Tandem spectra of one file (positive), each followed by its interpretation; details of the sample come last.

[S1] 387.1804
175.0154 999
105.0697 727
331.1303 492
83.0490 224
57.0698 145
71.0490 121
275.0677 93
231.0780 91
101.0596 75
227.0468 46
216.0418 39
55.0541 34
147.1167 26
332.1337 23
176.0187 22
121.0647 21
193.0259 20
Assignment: Ion formula probably C22H27O6+. This ion alone may not settle the call. The spectrum may be mixed. RT = 1.2 min Energy setting: 35.

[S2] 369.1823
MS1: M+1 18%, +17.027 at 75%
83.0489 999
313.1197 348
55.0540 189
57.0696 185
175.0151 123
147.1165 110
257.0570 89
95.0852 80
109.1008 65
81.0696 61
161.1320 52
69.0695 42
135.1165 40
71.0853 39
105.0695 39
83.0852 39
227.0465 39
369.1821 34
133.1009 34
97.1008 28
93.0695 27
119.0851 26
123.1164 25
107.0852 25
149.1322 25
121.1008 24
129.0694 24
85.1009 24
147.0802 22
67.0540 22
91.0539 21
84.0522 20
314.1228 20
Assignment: Tentative formulas, best first: C19H30O5P+ (100% of fragment height); C24H26NaO2+ (100% of fragment height). Top candidate: [M+H]+ of C19H29O5P. If C19H30O5P+: assigned ions: 313.1197 C15H22O5P+, 257.0570 C11H14O5P+, 175.0151 C6H8O4P+, 161.1320 C12H17+, 147.1165 C11H15+, 109.1008 C8H13+, 95.0852 C7H11+, 83.0489 C5H7O+, 81.0696 C6H9+, 69.0695 C5H9+, 57.0696 C4H9+, 55.0540 C4H7+. Neutral losses: C4H8 to 313.1197. RT = 1.1 min Energy setting: 35.

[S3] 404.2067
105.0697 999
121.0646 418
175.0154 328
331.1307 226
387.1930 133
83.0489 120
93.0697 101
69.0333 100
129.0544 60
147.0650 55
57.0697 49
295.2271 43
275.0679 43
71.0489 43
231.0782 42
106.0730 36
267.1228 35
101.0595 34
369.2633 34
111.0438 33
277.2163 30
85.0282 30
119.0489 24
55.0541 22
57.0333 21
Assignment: [M+NH4]+ of C22H26O6; a weak lead is Cc1ccc(C2OC3COC(c4ccc(C)cc4)OC3C(C(O)CO)O2)cc1 or something close to it. The spectrum may be mixed. RT = 1.2 min Energy setting: 35.
Chance of each structure for C22H26O6 [M+NH4]+: 0.28 Cc1ccc(C2OC3COC(c4ccc(C)cc4)OC3C(C(O)CO)O2)cc1; 0.12 Cc1ccc(C2OCC(C(O)C(O)C3COC(c4ccc(C)cc4)O3)O2)cc1; 0.05 Cc1ccccc1C1OC2COC(c3ccccc3C)OC2C(C(O)CO)O1; 0.05 Cc1ccccc1C1(C)OC2COC(c3ccccc3)OC2C(C(O)CO)O1; 0.04 Cc1ccc(C2OCC(C3OC(c4ccc(C)cc4)OC3C(O)CO)O2)cc1; 0.46 other
Assigned peaks: m/z 57.0697 C4H9+; m/z 69.0333 C4H5O+; m/z 71.0489 C4H7O+; m/z 83.0489 C5H7O+; m/z 93.0697 C7H9+; m/z 105.0697 C8H9+; m/z 121.0646 C8H9O+; m/z 129.0544 C6H9O3+; m/z 147.0650 C6H11O4+

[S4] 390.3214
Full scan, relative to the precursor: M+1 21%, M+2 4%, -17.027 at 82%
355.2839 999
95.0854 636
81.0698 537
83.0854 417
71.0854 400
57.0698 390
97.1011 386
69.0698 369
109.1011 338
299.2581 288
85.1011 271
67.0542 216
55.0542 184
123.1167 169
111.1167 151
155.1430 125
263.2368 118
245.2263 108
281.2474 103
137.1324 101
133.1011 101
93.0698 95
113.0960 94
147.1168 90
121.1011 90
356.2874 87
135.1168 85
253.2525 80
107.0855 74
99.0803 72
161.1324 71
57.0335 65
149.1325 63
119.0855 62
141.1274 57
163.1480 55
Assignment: A weak lead: MG 18:1;O, C21H40O5, [M+NH4]+. RT = 1.1 min Energy setting: 35.
Assigned peaks: m/z 55.0542 C4H7+; m/z 57.0335 C3H5O+; m/z 57.0698 C4H9+; m/z 67.0542 C5H7+; m/z 69.0698 C5H9+; m/z 71.0854 C5H11+; m/z 81.0698 C6H9+; m/z 83.0854 C6H11+; m/z 85.1011 C6H13+; m/z 93.0698 C7H9+; m/z 95.0854 C7H11+; m/z 97.1011 C7H13+; m/z 99.0803 C6H11O+; m/z 107.0855 C8H11+; m/z 109.1011 C8H13+; m/z 111.1167 C8H15+; m/z 113.0960 C7H13O+; m/z 119.0855 C9H11+; m/z 121.1011 C9H13+; m/z 123.1167 C9H15+; m/z 133.1011 C10H13+; m/z 135.1168 C10H15+; m/z 137.1324 C10H17+; m/z 141.1274 C9H17O+; m/z 147.1168 C11H15+; m/z 149.1325 C11H17+; m/z 155.1430 C10H19O+; m/z 161.1324 C12H17+; m/z 163.1480 C12H19+; m/z 245.2263 C18H29+; m/z 253.2525 C17H33O+; m/z 263.2368 C18H31O+; m/z 281.2474 C18H33O2+; m/z 299.2581 C18H35O3+ (C3H9NO2 lost); m/z 355.2839 C21H39O4+ (H2O + NH3 lost)

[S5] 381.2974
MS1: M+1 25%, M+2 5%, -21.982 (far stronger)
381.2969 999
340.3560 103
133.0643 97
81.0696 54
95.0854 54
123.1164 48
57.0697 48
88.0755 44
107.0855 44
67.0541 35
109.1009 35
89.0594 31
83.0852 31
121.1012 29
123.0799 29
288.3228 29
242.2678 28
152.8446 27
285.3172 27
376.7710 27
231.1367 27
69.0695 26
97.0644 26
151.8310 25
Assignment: The ion is C21H42NaO4+. Likely class: Glycerolipids. This ion alone may not settle the call. RT = 1.1 min Energy setting: 35.
Assigned peaks: m/z 57.0697 C4H9+; m/z 67.0541 C5H7+; m/z 69.0695 C5H9+; m/z 81.0696 C6H9+; m/z 83.0852 C6H11+; m/z 95.0854 C7H11+; m/z 97.0644 C6H9O+; m/z 107.0855 C8H11+; m/z 109.1009 C8H13+; m/z 121.1012 C9H13+; m/z 123.0799 C8H11O+; m/z 123.1164 C9H15+; m/z 381.2969 precursor

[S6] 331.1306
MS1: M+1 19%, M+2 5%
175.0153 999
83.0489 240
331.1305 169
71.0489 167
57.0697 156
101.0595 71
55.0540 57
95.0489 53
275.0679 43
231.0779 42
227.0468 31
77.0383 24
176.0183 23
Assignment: Tentative formulas, best first: C15H24O6P+ (94% of fragment height); C20H20NaO3+ (94% of fragment height). Top candidate: [M+H]+ of C15H23O6P. If C15H24O6P+: main product ions: 275.0679 C11H16O6P+, 231.0779 C10H16O4P+, 175.0153 C6H8O4P+, 101.0595 C5H9O2+, 95.0489 C6H7O+, 83.0489 C5H7O+, 71.0489 C4H7O+, 57.0697 C4H9+, 55.0540 C4H7+. RT = 1.2 min Energy setting: 35.

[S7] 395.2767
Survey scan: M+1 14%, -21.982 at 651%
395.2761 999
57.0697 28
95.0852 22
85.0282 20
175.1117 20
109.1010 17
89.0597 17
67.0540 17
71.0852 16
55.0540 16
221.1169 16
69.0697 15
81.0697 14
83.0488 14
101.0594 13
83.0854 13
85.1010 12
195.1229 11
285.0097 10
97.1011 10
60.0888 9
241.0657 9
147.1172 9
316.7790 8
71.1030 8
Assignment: Likely the lipid MG 18:1;O (C21H40O5, [M+Na]+). This ion alone may not settle the call. RT = 1.1 min Energy setting: 35.
Assigned peaks: m/z 55.0540 C4H7+; m/z 57.0697 C4H9+; m/z 67.0540 C5H7+; m/z 69.0697 C5H9+; m/z 71.0852 C5H11+; m/z 81.0697 C6H9+; m/z 83.0488 C5H7O+; m/z 83.0854 C6H11+; m/z 85.0282 C4H5O2+; m/z 85.1010 C6H13+; m/z 95.0852 C7H11+; m/z 97.1011 C7H13+; m/z 101.0594 C5H9O2+; m/z 109.1010 C8H13+; m/z 147.1172 C11H15+; m/z 175.1117 C12H15O+; m/z 195.1229 C8H19O5+; m/z 395.2761 precursor

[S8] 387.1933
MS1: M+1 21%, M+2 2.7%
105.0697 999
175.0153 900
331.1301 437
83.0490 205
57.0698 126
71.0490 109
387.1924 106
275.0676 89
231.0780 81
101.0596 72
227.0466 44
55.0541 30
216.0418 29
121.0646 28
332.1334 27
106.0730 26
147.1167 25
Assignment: Tentative formulas, best first: C19H32O6P+ (90% of fragment height). If C19H32O6P+: main product ions: 331.1301 C15H24O6P+, 275.0676 C11H16O6P+, 231.0780 C10H16O4P+, 227.0466 C10H12O4P+, 175.0153 C6H8O4P+, 105.0697 C8H9+, 101.0596 C5H9O2+, 83.0490 C5H7O+, 71.0490 C4H7O+, 57.0698 C4H9+. Neutral losses: C4H8 to 331.1301. RT = 1.2 min Energy setting: 35.

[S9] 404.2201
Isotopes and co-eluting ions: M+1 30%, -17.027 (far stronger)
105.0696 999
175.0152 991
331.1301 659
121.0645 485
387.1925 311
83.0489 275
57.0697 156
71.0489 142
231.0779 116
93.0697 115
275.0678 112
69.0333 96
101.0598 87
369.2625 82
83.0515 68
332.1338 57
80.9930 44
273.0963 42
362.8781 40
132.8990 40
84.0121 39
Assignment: Tentative formulas, best first: C19H35NO6P+ (81% of fragment height). Neutral losses: NH3 to 387.1925. Small ions: 121.0645 C8H9O+, 105.0696 C8H9+, 101.0598 C5H9O2+, 93.0697 C7H9+, 83.0489 C5H7O+, 71.0489 C4H7O+, 69.0333 C4H5O+, 57.0697 C4H9+. RT = 1.2 min Energy setting: 35.

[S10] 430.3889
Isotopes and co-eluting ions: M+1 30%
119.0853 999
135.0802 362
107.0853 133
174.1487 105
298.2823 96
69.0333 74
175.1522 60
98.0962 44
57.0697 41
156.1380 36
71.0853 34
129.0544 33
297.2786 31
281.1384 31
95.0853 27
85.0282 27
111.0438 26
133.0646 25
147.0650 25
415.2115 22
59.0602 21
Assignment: C25H52NO4+; most likely C25H51NO4 as [M+H]+. No structure assigned. RT = 1.1 min Energy setting: 35.
Chance of each structure for C25H51NO4 [M+H]+: 0.17 CCCCCCCCCCCCCCCC(=O)OC(C)CN(CC(C)O)CC(C)O (in silico); 0.83 other
Assigned peaks: m/z 57.0697 C4H9+; m/z 69.0333 C4H5O+; m/z 98.0962 C6H12N+; m/z 107.0853 C8H11+; m/z 119.0853 C9H11+; m/z 135.0802 C9H11O+; m/z 174.1487 C9H20NO2+

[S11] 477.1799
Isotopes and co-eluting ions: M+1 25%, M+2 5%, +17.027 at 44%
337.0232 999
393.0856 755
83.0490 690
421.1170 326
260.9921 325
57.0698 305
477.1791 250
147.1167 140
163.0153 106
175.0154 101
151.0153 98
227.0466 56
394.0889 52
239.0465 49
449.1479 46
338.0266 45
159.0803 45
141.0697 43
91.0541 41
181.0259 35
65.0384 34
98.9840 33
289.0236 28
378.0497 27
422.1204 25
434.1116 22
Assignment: C21H35O8P2+; most likely C21H34O8P2 as [M+H]+. No structure assigned. RT = 1.1 min Energy setting: 35.
Chance of each structure for C21H34O8P2 [M+H]+: 0.11 CCOP1(=O)OCC2(CO1)COP(=O)(Oc1ccc(C(C)(C)C)cc1C(C)(C)C)OC2 (in silico); 0.04 CCOP1(=O)OCC2(CO1)COP(=O)(Oc1c(C(C)(C)C)cccc1C(C)(C)C)OC2 (in silico); 0.85 other
Assigned peaks: m/z 57.0698 C4H9+; m/z 83.0490 C5H7O+; m/z 91.0541 C7H7+; m/z 141.0697 C11H9+; m/z 147.1167 C11H15+; m/z 151.0153 C4H8O4P+; m/z 159.0803 C11H11O+; m/z 163.0153 C5H8O4P+; m/z 175.0154 C6H8O4P+; m/z 227.0466 C10H12O4P+; m/z 239.0465 C11H12O4P+; m/z 260.9921 C5H11O8P2+; m/z 337.0232 C11H15O8P2+; m/z 393.0856 C15H23O8P2+ (C6H12 lost); m/z 421.1170 C17H27O8P2+ (C4H8 lost); m/z 449.1479 C19H31O8P2+ (C2H4 lost); m/z 477.1791 precursor

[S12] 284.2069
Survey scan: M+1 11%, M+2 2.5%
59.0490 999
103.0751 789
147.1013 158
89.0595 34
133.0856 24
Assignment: Likely 2,5,8,11,14,17-Hexaoxaoctadecane, COCCOCCOCCOCCOCCOC (C12H26O6, [M+NH4]+). Likely class: Organooxygen compounds. RT = 1.2 min Energy setting: 35.
Chance of each structure for C12H26O6 [M+NH4]+: 0.86 2,5,8,11,14,17-Hexaoxaoctadecane, COCCOCCOCCOCCOCCOC; 0.14 other
Assigned peaks: m/z 59.0490 C3H7O+; m/z 103.0751 C5H11O2+ (piece *CCOCCOC); m/z 147.1013 C7H15O3+ (piece *CCOCCOCCOC)

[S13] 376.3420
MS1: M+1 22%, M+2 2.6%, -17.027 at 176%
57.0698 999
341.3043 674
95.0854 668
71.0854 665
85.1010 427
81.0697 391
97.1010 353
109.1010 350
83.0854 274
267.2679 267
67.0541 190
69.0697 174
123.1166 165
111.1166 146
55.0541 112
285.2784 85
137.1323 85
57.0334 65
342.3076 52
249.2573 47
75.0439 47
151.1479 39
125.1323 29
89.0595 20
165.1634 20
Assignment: A weak lead: MG 18:0, C21H42O4, [M+NH4]+. RT = 1.1 min Energy setting: 35.
Assigned peaks: m/z 55.0541 C4H7+; m/z 57.0334 C3H5O+; m/z 57.0698 C4H9+; m/z 67.0541 C5H7+; m/z 69.0697 C5H9+; m/z 71.0854 C5H11+; m/z 75.0439 C3H7O2+; m/z 81.0697 C6H9+; m/z 83.0854 C6H11+; m/z 85.1010 C6H13+; m/z 95.0854 C7H11+; m/z 97.1010 C7H13+; m/z 109.1010 C8H13+; m/z 111.1166 C8H15+; m/z 123.1166 C9H15+; m/z 137.1323 C10H17+; m/z 249.2573 C18H33+; m/z 267.2679 C18H35O+; m/z 285.2784 C18H37O2+ (C3H9NO2 lost); m/z 341.3043 C21H41O3+ (H2O + NH3 lost)

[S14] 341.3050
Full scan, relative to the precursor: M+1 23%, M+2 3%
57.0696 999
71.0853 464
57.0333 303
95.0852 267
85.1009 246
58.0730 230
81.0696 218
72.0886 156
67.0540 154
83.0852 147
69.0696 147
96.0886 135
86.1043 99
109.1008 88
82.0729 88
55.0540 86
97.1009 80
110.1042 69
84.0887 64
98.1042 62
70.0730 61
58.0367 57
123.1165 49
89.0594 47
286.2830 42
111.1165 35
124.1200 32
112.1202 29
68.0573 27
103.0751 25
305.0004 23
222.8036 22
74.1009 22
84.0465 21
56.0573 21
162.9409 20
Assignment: Likely the lipid MG 18:0 (C21H42O4, [M+H-H2O]+). RT = 1.1 min Energy setting: 35.
Assigned peaks: m/z 55.0540 C4H7+; m/z 57.0333 C3H5O+; m/z 57.0696 C4H9+; m/z 67.0540 C5H7+; m/z 69.0696 C5H9+; m/z 71.0853 C5H11+; m/z 81.0696 C6H9+; m/z 83.0852 C6H11+; m/z 85.1009 C6H13+; m/z 95.0852 C7H11+; m/z 97.1009 C7H13+; m/z 109.1008 C8H13+; m/z 123.1165 C9H15+

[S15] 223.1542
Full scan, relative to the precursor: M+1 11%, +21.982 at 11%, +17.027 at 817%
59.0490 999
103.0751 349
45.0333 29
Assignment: Likely Tetraglyme, COCCOCCOCCOCCOC (C10H22O5, [M+H]+). Likely class: Organooxygen compounds. RT = 1.2 min Energy setting: 35.
Chance of each structure for C10H22O5 [M+H]+: 0.78 Tetraglyme, COCCOCCOCCOCCOC; 0.22 other
Assigned peaks: m/z 59.0490 C3H7O+; m/z 103.0751 C5H11O2+ (piece *CCOCCOC)

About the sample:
Organism: Homo sapiens
MS platform: Thermo Orbitrap Fusion Lumos Tribrid
Sample: treatment: rapamycin (mTOR inhibitor); method: HILIC positive mode; material: CAR-T cells; health: leukemia, short-term responder to CD19 CAR T therapy; outcome: Short term responders
Dataset: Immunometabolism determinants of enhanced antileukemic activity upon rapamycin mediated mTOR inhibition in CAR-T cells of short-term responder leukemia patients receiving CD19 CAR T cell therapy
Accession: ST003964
